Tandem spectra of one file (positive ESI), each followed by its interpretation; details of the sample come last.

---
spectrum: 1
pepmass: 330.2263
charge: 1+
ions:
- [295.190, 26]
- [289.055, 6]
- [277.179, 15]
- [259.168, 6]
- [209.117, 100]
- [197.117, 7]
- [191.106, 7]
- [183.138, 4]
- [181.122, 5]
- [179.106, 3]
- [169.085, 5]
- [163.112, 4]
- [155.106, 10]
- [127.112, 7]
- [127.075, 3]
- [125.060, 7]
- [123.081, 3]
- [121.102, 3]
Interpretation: Low-mass fragments fit 155.106 C9H15O2+, 127.112 C8H15O+, 125.060 C7H9O2+. RT = 194 s

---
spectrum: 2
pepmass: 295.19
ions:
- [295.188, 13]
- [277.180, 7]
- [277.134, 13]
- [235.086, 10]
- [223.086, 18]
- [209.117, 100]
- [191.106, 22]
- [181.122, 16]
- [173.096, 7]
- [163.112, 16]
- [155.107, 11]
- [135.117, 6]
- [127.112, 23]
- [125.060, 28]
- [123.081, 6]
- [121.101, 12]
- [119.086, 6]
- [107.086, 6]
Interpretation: Low-mass fragments fit 163.112 C11H15O+, 155.107 C9H15O2+, 135.117 C10H15+, 127.112 C8H15O+, 125.060 C7H9O2+, 123.081 C8H11O+, 119.086 C9H11+, 107.086 C8H11+. RT = 194 s

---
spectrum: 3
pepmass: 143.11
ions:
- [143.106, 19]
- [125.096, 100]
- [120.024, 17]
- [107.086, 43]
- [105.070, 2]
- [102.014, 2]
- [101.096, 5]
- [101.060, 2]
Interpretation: No annotation. RT = 174 s

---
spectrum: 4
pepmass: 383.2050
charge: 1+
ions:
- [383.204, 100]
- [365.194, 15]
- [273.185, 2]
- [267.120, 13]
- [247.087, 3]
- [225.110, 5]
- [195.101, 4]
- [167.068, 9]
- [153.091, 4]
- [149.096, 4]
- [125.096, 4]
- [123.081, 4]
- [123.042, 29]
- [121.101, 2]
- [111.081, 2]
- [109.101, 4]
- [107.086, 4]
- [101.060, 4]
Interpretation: Low-mass fragments fit 149.096 C10H13O+, 125.096 C8H13O+, 123.081 C8H11O+, 111.081 C7H11O+, 109.101 C8H13+, 107.086 C8H11+. RT = 189 s

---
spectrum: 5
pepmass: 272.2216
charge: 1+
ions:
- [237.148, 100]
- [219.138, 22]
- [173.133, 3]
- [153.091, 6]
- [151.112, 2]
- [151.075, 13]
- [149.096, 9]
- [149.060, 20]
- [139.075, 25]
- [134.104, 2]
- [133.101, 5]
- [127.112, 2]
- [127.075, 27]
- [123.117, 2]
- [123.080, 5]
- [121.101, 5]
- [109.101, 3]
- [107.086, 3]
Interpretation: Low-mass fragments fit 127.075 C7H11O2+. RT = 184 s

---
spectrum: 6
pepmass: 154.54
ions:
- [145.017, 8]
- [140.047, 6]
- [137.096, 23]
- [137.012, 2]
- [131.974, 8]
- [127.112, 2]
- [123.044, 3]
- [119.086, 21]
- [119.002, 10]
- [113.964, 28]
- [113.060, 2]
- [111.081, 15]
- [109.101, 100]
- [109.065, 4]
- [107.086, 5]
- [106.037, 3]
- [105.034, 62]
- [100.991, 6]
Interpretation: Unassigned. RT = 172 s

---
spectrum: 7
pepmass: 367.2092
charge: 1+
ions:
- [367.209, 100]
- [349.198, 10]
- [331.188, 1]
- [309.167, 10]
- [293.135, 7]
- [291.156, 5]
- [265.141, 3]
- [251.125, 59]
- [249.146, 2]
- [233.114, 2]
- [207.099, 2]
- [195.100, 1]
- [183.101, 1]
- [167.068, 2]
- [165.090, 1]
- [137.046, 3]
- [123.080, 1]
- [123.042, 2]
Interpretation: Not annotated. RT = 180 s

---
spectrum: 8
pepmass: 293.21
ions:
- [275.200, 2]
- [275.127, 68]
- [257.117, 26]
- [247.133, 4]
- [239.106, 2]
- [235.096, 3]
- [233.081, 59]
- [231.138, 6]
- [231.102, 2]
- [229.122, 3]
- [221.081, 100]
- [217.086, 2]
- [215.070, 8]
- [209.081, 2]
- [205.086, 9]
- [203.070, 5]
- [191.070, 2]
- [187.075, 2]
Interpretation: Reads as calcium adduct ion (CaC12H33N2O3+). RT = 192 s

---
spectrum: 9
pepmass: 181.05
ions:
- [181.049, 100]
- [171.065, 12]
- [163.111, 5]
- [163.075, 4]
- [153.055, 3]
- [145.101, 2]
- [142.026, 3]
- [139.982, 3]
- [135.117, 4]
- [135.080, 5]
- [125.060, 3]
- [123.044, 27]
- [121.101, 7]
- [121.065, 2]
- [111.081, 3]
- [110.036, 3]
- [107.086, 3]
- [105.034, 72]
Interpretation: Low-mass fragments fit 123.044 C7H7O2+. RT = 176 s

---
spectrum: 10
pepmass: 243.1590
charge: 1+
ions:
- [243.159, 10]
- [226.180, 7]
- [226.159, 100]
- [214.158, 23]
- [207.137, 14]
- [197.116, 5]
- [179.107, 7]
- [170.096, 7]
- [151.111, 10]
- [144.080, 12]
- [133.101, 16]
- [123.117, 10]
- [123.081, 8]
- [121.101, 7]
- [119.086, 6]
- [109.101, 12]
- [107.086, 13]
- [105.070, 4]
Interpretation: Low-mass fragments fit 170.096 C12H12N+, 151.111 C10H15O+, 144.080 C10H10N+, 123.117 C9H15+, 123.081 C8H11O+, 109.101 C8H13+, 107.086 C8H11+. RT = 194 s

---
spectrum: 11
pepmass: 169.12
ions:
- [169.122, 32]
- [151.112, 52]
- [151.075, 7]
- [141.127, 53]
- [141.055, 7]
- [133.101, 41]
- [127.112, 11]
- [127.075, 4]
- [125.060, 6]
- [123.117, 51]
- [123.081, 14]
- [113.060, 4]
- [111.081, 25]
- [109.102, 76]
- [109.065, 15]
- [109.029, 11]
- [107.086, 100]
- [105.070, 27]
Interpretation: Low-mass fragments fit 127.112 C8H15O+, 123.081 C8H11O+, 111.081 C7H11O+, 109.065 C7H9O+. RT = 194 s

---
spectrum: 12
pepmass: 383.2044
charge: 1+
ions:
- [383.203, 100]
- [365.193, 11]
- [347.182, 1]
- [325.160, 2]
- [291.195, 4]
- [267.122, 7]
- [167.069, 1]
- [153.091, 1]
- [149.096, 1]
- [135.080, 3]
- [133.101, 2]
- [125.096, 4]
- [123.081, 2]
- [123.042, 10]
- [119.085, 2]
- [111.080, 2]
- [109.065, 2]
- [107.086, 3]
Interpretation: Low-mass fragments fit 149.096 C10H13O+, 135.080 C9H11O+, 133.101 C10H13+, 125.096 C8H13O+, 123.081 C8H11O+, 119.085 C9H11+, 111.080 C7H11O+, 109.065 C7H9O+, 107.086 C8H11+. RT = 180 s

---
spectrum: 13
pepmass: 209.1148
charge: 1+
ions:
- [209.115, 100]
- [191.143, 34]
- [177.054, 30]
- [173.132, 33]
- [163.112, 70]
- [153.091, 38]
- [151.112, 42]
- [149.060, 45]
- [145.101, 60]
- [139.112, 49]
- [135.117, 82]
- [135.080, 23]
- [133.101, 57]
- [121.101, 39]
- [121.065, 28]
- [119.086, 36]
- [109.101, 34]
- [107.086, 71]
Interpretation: Low-mass fragments fit 139.112 C9H15O+, 135.080 C9H11O+, 109.101 C8H13+. RT = 188 s

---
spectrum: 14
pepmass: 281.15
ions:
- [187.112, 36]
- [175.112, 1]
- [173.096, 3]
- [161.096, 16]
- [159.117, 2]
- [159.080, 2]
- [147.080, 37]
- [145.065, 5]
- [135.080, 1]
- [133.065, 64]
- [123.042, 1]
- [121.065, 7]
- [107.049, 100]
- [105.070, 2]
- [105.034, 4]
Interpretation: Low-mass fragments fit 121.065 C8H9O+, 107.049 C7H7O+. RT = 171 s

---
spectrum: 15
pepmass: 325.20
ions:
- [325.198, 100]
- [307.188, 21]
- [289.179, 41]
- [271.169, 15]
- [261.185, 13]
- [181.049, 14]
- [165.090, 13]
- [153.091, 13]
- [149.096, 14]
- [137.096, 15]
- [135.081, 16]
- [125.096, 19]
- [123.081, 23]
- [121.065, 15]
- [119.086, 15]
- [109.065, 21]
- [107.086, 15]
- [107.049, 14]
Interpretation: Low-mass fragments fit 149.096 C10H13O+, 137.096 C9H13O+, 135.081 C9H11O+, 125.096 C8H13O+, 123.081 C8H11O+, 121.065 C8H9O+, 119.086 C9H11+, 109.065 C7H9O+, 107.086 C8H11+, 107.049 C7H7O+. RT = 195 s

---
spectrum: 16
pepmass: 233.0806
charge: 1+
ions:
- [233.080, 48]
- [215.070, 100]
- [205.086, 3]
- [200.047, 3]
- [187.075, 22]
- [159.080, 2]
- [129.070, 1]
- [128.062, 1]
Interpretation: No confident match or formula. RT = 196 s

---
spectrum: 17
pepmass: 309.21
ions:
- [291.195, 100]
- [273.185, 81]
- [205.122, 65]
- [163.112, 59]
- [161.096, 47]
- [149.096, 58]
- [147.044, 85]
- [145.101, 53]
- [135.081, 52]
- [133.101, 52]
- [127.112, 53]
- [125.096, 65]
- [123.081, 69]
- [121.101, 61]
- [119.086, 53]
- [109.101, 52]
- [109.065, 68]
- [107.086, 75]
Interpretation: Low-mass fragments fit 145.101 C11H13+, 133.101 C10H13+, 119.086 C9H11+, 109.101 C8H13+, 109.065 C7H9O+, 107.086 C8H11+. RT = 194 s

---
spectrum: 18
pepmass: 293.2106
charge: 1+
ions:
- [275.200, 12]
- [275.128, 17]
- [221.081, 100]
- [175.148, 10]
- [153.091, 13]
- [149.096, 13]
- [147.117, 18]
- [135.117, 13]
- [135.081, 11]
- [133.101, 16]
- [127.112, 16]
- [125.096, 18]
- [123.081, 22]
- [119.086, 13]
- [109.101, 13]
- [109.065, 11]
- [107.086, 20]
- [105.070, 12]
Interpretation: Low-mass fragments fit 149.096 C10H13O+, 147.117 C11H15+, 135.117 C10H15+, 135.081 C9H11O+, 133.101 C10H13+, 127.112 C8H15O+, 125.096 C8H13O+, 123.081 C8H11O+, 119.086 C9H11+, 109.101 C8H13+, 109.065 C7H9O+, 107.086 C8H11+, 105.070 C8H9+. RT = 181 s

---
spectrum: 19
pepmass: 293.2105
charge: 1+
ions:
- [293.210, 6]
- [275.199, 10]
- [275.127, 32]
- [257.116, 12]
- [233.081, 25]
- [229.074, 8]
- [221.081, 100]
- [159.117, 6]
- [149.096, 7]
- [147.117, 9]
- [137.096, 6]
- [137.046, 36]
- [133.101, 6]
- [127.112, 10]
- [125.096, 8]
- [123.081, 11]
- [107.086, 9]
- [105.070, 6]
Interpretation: Low-mass fragments fit 159.117 C12H15+, 149.096 C10H13O+, 147.117 C11H15+, 137.096 C9H13O+, 133.101 C10H13+, 127.112 C8H15O+, 125.096 C8H13O+, 123.081 C8H11O+, 107.086 C8H11+, 105.070 C8H9+. RT = 176 s

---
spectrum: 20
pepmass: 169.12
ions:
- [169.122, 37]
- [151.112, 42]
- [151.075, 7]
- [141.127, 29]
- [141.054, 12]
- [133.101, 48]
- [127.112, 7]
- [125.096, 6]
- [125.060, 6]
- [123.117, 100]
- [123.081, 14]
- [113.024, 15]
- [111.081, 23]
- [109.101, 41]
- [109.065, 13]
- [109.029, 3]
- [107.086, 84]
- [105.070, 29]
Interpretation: Low-mass fragments fit 141.127 C9H17O+, 127.112 C8H15O+, 125.096 C8H13O+, 123.081 C8H11O+, 111.081 C7H11O+, 109.065 C7H9O+. RT = 185 s

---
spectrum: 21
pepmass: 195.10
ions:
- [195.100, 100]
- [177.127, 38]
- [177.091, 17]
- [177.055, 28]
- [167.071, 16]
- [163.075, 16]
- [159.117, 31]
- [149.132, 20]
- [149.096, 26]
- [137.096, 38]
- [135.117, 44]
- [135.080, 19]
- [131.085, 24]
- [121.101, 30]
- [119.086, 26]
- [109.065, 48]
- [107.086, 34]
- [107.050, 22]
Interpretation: Low-mass fragments fit 167.071 C9H11O3+, 149.096 C10H13O+, 137.096 C9H13O+, 135.117 C10H15+, 135.080 C9H11O+, 131.085 C10H11+, 119.086 C9H11+, 109.065 C7H9O+, 107.086 C8H11+, 107.050 C7H7O+. RT = 173 s

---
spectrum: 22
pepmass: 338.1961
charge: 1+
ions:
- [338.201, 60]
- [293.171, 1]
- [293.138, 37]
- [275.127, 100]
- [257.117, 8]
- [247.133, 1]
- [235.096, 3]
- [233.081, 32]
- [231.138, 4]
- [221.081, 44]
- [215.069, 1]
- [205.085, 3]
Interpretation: Unassigned. RT = 195 s

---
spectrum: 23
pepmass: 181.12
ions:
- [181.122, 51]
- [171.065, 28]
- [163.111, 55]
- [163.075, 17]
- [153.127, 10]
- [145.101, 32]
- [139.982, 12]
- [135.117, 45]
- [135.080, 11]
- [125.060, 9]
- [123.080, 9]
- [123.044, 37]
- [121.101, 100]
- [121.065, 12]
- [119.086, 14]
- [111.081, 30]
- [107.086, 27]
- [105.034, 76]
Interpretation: Low-mass fragments fit 163.111 C11H15O+, 135.080 C9H11O+, 123.080 C8H11O+, 121.065 C8H9O+, 111.081 C7H11O+, 107.086 C8H11+. RT = 171 s

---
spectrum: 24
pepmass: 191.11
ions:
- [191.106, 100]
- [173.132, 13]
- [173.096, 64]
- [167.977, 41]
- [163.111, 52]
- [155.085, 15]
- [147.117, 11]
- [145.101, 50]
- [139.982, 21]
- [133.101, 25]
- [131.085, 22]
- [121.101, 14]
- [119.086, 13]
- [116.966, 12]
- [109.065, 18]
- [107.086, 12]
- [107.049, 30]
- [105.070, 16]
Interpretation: Unassigned. RT = 171 s

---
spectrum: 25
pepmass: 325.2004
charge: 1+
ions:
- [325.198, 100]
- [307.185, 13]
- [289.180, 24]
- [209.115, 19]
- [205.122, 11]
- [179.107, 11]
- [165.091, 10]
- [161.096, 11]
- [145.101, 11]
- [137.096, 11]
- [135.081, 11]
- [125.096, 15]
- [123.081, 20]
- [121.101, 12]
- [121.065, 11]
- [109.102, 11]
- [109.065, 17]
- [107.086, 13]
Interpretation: Low-mass fragments fit 145.101 C11H13+, 137.096 C9H13O+, 135.081 C9H11O+, 125.096 C8H13O+, 123.081 C8H11O+, 121.065 C8H9O+, 109.102 C8H13+, 109.065 C7H9O+, 107.086 C8H11+. RT = 185 s

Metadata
The study covers: Homo sapiens, Felis catus
Acquired on: qExactive
Sample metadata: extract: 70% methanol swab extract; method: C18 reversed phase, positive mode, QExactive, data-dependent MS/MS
Dataset: Fermentation Festival Samples GNPS
